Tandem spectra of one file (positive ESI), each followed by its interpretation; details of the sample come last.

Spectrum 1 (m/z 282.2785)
INTENSE [50-100%]	282.279 [C18H36NO+ precursor] / 97.101 [C7H13+] / 95.086 [C7H11+] / 83.086 [C6H11+] / 81.070 [C6H9+]
MODERATE [10-50%]	265.252 [C18H33O+] / 247.242 [C18H31+] / 163.148 / 149.133 [C11H17+] / 135.117 / 125.096 [C8H13O+] / 123.117 / 121.101 / 114.091 [C6H12NO+] / 111.117 [C8H15+] / 111.080 [C7H11O+] / 109.101 [C8H13+] / 107.086 [C8H11+] / 100.076 [C5H10NO+] / 97.065 [C6H9O+] / 93.070 [C7H9+] / 85.101 [C6H13+]
Annotation: Tentatively the lipid FA 18:1 amide (C18H35NO, [M+H]+). Confidence 0.51. Elutes at 453 s.

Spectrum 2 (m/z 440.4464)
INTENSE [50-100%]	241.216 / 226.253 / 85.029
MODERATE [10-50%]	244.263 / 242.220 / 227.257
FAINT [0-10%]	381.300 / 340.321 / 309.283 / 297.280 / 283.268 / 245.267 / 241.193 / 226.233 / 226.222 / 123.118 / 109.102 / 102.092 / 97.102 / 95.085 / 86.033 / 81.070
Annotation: Tentative formulas, best first: C28H58NO2+ (score 0.65, explains 67%). Top candidate: [M+H]+ of C28H57NO2. If C28H58NO2+: fragments: 340.321 C21H42NO2+, 244.263 C15H34NO+, 241.216 C15H29O2+, 226.253 C15H32N+, 109.102 C8H13+, 95.085 C7H11+, 85.029 C4H5O2+, 81.070 C6H9+. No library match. Elutes at 458 s.

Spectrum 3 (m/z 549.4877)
INTENSE [50-100%]	549.488 [C35H65O4+ precursor] / 95.086 [C7H11+]
MODERATE [10-50%]	447.347 / 313.273 [C19H37O3+] / 219.211 [C16H27+] / 149.060 [C9H9O2+] / 135.117 / 123.117 / 121.101 / 119.086 [C9H11+] / 111.080 [C7H11O+] / 109.101 [C8H13+] / 107.086 [C8H11+] / 107.049 [C7H7O+] / 97.101 [C7H13+] / 93.070 [C7H9+] / 85.101 [C6H13+] / 83.086 [C6H11+] / 81.070 [C6H9+]
FAINT [0-10%]	149.132 [C11H17+] / 137.133 [C10H17+] / 79.054 [C6H7+]
Annotation: Ion formula probably C35H65O4+. Confidence 0.80. Elutes at 461 s.

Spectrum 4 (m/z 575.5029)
INTENSE [50-100%]	575.504 [C37H67O4+ precursor] / 109.101 [C8H13+] / 95.086 [C7H11+] / 83.086 [C6H11+] / 81.070 [C6H9+]
MODERATE [10-50%]	447.348 [C28H47O4+] / 264.272 / 236.237 / 174.149 / 149.133 [C11H17+] / 147.117 [C11H15+] / 137.132 [C10H17+] / 135.117 / 123.117 / 121.101 / 119.086 [C9H11+] / 111.117 [C8H15+] / 107.087 / 97.101 [C7H13+] / 93.070 [C7H9+] / 85.101 [C6H13+] / 79.054 [C6H7+]
Annotation: C37H67O4+; most likely C37H68O5 as [M+H-H2O]+. No structure assigned. Class: Glycerolipids. Confidence 0.89. Elutes at 468 s.

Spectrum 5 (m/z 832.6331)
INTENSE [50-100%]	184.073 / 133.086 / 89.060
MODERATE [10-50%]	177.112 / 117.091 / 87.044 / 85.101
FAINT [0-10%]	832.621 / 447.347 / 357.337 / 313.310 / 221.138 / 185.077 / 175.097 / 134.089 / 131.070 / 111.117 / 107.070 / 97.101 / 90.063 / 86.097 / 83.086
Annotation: Fragments with one fitting formula: 97.101 C7H13+, 89.060 C4H9O2+, 87.044 C4H7O2+, 86.097 C5H12N+, 85.101 C6H13+, 83.086 C6H11+. Formula: undetermined. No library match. Elutes at 469 s.

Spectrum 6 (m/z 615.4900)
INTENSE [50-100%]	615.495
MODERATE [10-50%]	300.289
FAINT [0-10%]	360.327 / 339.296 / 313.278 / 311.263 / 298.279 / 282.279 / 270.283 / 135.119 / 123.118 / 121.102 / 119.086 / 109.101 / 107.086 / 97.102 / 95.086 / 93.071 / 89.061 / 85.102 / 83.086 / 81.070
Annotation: Fragments with one fitting formula: 119.086 C9H11+, 109.101 C8H13+, 107.086 C8H11+, 97.102 C7H13+, 95.086 C7H11+, 93.071 C7H9+, 89.061 C4H9O2+, 85.102 C6H13+, 83.086 C6H11+, 81.070 C6H9+. Formula: undetermined. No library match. Elutes at 469 s.

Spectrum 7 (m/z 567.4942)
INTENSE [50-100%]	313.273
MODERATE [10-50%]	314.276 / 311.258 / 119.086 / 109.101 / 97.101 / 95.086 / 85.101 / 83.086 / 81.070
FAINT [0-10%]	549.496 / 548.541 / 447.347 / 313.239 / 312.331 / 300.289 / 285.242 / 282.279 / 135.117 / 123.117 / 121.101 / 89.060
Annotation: Fragments with one fitting formula: 119.086 C9H11+, 109.101 C8H13+, 97.101 C7H13+, 95.086 C7H11+, 89.060 C4H9O2+, 85.101 C6H13+, 83.086 C6H11+, 81.070 C6H9+. Formula: undetermined. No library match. Elutes at 477 s.

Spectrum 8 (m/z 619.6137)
INTENSE [50-100%]	310.310 [C20H40NO+]
MODERATE [10-50%]	311.313 / 293.283 [C20H37O+] / 275.273 [C20H35+] / 149.133 [C11H17+] / 135.117 / 121.101 / 111.117 [C8H15+] / 109.101 [C8H13+] / 97.101 [C7H13+] / 95.086 [C7H11+] / 83.086 [C6H11+] / 81.070 [C6H9+]
FAINT [0-10%]	447.348 / 294.286 / 236.238 [C16H30N+] / 163.148 [C12H19+] / 123.117 / 114.091 [C6H12NO+] / 111.081 [C7H11O+] / 107.086 [C8H11+] / 100.076 [C5H10NO+]
Annotation: Ion formula probably C40H79N2O2+. Class: Fatty Acyls. Confidence 0.80. Elutes at 478 s.

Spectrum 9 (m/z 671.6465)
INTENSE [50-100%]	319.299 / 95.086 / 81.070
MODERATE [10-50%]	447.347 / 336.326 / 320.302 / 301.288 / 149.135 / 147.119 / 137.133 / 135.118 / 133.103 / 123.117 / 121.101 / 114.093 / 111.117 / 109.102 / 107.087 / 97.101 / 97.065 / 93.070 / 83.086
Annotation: Fragments with one fitting formula: 137.133 C10H17+, 111.117 C8H15+, 97.101 C7H13+, 97.065 C6H9O+, 95.086 C7H11+, 93.070 C7H9+, 83.086 C6H11+, 81.070 C6H9+. Tentative formulas, best first: C44H83N2O2+ (score 0.11, explains 67%). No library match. Elutes at 483 s.

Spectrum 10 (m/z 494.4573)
INTENSE [50-100%]	266.248 [C17H32NO+]
MODERATE [10-50%]	476.447 [C31H58NO2+] / 284.258 [C17H34NO2+] / 280.263 [C18H34NO+] / 267.251 / 252.232 [C16H30NO+] / 250.253 [C17H32N+] / 249.220 [C17H29O+] / 248.237 [C17H30N+] / 109.101 [C8H13+] / 97.101 [C7H13+] / 95.086 [C7H11+] / 83.086 [C6H11+] / 81.070 [C6H9+]
FAINT [0-10%]	447.349 / 298.279 / 281.267 / 270.243 [C16H32NO2+] / 263.236 [C18H31O+] / 262.253 [C18H32N+] / 236.237 [C16H30N+] / 85.101 [C6H13+]
Annotation: C31H60NO3+; most likely C31H61NO4 as [M+H-H2O]+. No structure assigned. Confidence 0.76. Elutes at 494 s.

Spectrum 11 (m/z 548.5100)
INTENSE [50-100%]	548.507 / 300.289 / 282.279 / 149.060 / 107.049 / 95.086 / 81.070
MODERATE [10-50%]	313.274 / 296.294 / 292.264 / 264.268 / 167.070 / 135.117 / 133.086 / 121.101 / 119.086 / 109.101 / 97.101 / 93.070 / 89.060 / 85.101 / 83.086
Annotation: Fragments with one fitting formula: 119.086 C9H11+, 109.101 C8H13+, 97.101 C7H13+, 95.086 C7H11+, 93.070 C7H9+, 89.060 C4H9O2+, 85.101 C6H13+, 83.086 C6H11+, 81.070 C6H9+. Formula: undetermined. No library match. Elutes at 494 s.

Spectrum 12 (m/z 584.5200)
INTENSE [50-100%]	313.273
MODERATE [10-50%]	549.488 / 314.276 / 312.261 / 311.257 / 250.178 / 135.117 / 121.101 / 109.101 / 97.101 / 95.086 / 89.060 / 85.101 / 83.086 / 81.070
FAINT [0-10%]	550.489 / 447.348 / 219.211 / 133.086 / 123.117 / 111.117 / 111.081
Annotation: Fragments with one fitting formula: 133.086 C6H13O3+, 111.117 C8H15+, 109.101 C8H13+, 97.101 C7H13+, 95.086 C7H11+, 89.060 C4H9O2+, 85.101 C6H13+, 83.086 C6H11+, 81.070 C6H9+. Formula: undetermined. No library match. Elutes at 497 s.

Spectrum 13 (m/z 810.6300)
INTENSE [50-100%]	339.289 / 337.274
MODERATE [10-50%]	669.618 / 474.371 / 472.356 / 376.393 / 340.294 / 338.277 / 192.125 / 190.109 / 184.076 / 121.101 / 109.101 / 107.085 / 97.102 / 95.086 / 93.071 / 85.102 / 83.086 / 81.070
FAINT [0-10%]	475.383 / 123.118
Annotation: Fragments with one fitting formula: 109.101 C8H13+, 107.085 C8H11+, 95.086 C7H11+, 85.102 C6H13+, 81.070 C6H9+. Formula: undetermined. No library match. Elutes at 499 s.

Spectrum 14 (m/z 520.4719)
INTENSE [50-100%]	280.263 [C18H34NO+] / 266.247 [C17H32NO+] / 254.248 [C16H32NO+]
MODERATE [10-50%]	505.309 / 502.462 [C33H60NO2+] / 449.245 / 393.182 / 337.119 / 298.273 [C18H36NO2+] / 296.263 / 284.258 [C17H34NO2+] / 282.242 [C17H32NO2+] / 281.267 / 263.240 / 262.253 [C18H32N+] / 135.117 / 121.101 / 109.101 [C8H13+] / 97.101 [C7H13+] / 95.086 [C7H11+] / 83.086 [C6H11+] / 81.070 [C6H9+]
Annotation: Ion formula probably C33H62NO3+. Confidence 0.84. Elutes at 504 s.

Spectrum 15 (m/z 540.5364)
INTENSE [50-100%]	540.536 [C34H70NO3+ precursor] / 300.289 [C18H38NO2+] / 284.294 [C18H38NO+] / 282.279 [C18H36NO+] / 272.258 [C16H34NO2+]
MODERATE [10-50%]	522.531 / 312.325 [C20H42NO+] / 301.293 / 286.274 [C17H36NO2+] / 285.303 / 283.287 / 273.264 / 268.264 [C17H34NO+] / 256.267 / 254.247 [C16H32NO+] / 242.251 / 121.101 / 109.101 [C8H13+] / 97.101 [C7H13+] / 95.086 [C7H11+] / 83.086 [C6H11+] / 81.070 [C6H9+]
Annotation: Ion formula probably C34H70NO3+. Confidence 0.81. Elutes at 505 s.

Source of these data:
Listed for the study as a whole: Homo sapiens, Propionibacterium acnes
Acquired on: Q Exactive
Preparation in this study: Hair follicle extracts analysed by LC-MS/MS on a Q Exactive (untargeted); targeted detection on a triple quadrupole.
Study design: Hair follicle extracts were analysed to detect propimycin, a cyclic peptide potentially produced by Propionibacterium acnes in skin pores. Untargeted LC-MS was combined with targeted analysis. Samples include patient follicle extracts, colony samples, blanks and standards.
Material: hair follicle extract
Project: hair follicles propimycin detection
Repository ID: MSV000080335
